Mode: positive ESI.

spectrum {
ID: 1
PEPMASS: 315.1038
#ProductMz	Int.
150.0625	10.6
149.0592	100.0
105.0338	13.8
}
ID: No confident match or formula. Eluted at 0.9 min.

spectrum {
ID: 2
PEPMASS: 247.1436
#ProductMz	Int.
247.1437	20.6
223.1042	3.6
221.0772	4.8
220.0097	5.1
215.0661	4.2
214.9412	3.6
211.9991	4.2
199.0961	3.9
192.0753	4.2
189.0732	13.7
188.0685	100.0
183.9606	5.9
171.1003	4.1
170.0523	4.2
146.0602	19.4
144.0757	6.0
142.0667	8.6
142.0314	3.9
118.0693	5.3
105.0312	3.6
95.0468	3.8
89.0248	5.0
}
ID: The ion is C14H19N2O2+. Much of the strong signal is not assigned to this ion. Eluted at 1.3 min.

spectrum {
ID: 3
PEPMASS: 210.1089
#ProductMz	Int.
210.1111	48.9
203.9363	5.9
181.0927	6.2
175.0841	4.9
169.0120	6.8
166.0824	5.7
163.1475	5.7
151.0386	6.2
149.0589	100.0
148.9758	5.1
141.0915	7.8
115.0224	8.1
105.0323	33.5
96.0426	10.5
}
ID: Fragments with one fitting formula: 141.0915 C8H13O2+. Eluted at 1.5 min.

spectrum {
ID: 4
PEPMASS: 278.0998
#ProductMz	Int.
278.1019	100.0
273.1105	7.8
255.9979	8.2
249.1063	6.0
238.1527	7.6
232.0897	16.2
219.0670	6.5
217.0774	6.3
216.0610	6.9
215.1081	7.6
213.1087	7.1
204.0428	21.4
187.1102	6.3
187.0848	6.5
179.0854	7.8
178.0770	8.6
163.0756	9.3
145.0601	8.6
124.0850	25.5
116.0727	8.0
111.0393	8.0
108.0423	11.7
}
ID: Fragments with one fitting formula: 145.0601 C5H9N2O3+. Eluted at 2.2 min.

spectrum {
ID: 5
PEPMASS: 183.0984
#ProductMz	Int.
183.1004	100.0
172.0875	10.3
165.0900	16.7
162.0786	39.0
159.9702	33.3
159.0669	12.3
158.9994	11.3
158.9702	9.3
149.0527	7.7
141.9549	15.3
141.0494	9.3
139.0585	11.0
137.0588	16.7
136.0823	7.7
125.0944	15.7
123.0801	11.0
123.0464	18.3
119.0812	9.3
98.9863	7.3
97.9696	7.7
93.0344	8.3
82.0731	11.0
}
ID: Mass differences fit CH2O2 + H2O to 119.0812. Fragments with one fitting formula: 119.0812 C4H11N2O2+. Eluted at 2.4 min.

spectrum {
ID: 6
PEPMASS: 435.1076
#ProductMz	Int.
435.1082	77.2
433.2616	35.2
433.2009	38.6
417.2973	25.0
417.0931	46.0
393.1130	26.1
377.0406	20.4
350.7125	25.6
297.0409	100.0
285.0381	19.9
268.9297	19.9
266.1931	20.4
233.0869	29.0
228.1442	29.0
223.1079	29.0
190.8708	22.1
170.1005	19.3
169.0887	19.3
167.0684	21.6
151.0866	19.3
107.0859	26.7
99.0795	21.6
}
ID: Fragments with one fitting formula: 151.0866 C8H11N2O+, 107.0859 C8H11+. Eluted at 3.6 min.

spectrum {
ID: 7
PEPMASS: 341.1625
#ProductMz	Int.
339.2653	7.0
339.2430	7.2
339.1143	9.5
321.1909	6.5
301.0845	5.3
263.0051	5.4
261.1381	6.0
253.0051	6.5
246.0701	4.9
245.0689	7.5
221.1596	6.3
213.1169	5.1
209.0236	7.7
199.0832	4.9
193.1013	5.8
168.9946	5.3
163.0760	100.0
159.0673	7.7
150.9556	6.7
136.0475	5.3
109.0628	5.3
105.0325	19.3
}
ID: Candidate ion formulas, none certain: C16H26N2O4P+ 0.15. Eluted at 4.0 min.

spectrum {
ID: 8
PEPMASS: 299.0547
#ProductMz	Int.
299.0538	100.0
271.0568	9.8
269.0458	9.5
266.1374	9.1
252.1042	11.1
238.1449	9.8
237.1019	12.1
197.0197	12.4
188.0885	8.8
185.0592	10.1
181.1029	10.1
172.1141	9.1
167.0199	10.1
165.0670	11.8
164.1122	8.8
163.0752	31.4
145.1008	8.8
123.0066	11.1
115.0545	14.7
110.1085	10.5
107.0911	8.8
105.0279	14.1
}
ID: Best ion formula, uncertain: C16H11O6+. Eluted at 4.4 min.

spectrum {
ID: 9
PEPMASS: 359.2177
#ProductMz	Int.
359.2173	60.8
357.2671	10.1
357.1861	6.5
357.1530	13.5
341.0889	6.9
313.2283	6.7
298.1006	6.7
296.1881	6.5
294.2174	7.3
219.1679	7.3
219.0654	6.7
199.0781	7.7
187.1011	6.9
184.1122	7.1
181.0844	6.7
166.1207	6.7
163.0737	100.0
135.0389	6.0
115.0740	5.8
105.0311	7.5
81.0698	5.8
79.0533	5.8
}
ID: Best ion formula, uncertain: C20H32NaO4+. This scan alone may not settle the call. Eluted at 4.5 min.

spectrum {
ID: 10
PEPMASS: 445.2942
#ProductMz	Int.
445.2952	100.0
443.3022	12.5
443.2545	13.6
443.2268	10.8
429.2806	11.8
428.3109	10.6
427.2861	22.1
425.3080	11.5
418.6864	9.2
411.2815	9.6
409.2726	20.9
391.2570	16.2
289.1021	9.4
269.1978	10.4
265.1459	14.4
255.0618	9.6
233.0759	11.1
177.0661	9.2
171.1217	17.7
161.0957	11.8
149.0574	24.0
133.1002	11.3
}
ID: Mass differences fit 2 H2O to 409.2726. Peaks explained: 409.2726 C27H37O3+, 161.0957 C11H13O+, 133.1002 C10H13+. Best ion formula, uncertain: C27H41O5+. Eluted at 5.1 min.

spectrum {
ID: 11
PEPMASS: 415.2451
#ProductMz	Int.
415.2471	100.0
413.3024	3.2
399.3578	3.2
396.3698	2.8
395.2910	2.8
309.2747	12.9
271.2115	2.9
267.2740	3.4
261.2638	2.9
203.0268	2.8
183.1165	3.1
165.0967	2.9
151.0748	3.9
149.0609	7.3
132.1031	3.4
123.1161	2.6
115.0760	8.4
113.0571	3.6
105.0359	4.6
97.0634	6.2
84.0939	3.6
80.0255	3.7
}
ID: Fragments with one fitting formula: 123.1161 C9H15+, 115.0760 C6H11O2+. Eluted at 7.7 min.

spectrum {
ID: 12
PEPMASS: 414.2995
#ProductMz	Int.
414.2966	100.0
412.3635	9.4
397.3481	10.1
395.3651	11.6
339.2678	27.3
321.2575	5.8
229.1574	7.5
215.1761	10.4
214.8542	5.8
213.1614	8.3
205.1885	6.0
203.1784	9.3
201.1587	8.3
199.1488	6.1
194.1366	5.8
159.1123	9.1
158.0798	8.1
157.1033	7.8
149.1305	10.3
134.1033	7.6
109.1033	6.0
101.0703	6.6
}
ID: Mass differences fit C2H5NO2 to 339.2678. Best ion formula, uncertain: C26H40NO3+. May be an in-source fragment. Eluted at 8.5 min.

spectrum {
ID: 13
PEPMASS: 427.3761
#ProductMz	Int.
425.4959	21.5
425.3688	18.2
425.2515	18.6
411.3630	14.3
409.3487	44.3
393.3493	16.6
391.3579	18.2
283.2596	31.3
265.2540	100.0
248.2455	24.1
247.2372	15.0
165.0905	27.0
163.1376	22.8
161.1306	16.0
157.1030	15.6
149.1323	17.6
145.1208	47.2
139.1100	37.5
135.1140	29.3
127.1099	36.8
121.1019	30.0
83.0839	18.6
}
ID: Best ion formula, uncertain: C26H51O4+. This scan alone may not settle the call. Much of the strong signal is not assigned to this ion. Eluted at 8.7 min.

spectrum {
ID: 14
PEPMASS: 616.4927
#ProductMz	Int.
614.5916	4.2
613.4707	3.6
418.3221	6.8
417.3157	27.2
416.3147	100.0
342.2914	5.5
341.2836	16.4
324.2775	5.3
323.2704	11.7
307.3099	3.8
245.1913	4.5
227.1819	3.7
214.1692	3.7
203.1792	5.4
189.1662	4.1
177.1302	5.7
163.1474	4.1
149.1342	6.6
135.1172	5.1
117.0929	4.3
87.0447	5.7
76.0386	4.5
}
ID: Best ion formula, uncertain: C38H66NO5+. Another ion of the same compound would help confirm this. Eluted at 9.2 min.

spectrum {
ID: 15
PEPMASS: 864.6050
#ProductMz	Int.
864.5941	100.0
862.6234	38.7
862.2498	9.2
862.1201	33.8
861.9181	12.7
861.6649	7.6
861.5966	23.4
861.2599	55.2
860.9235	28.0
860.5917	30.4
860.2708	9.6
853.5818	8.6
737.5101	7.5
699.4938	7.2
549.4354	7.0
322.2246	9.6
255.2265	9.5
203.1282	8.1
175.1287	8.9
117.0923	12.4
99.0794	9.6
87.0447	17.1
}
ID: Fragments with one fitting formula: 87.0447 C4H7O2+. Eluted at 9.9 min.

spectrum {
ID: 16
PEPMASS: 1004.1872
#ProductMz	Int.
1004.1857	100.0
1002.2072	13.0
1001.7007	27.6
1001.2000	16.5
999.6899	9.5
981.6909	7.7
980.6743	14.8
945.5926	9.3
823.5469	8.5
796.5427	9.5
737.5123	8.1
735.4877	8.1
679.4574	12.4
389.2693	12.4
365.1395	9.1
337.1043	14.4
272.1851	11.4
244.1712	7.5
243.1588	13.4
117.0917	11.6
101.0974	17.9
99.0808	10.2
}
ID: Fragments with one fitting formula: 117.0917 C6H13O2+, 99.0808 C6H11O+. Eluted at 10.1 min.

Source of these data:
Organism or sample type: Homo sapiens
Acquired on: maXis
Sample: material: feces
Study: Danone fermentation study
Repository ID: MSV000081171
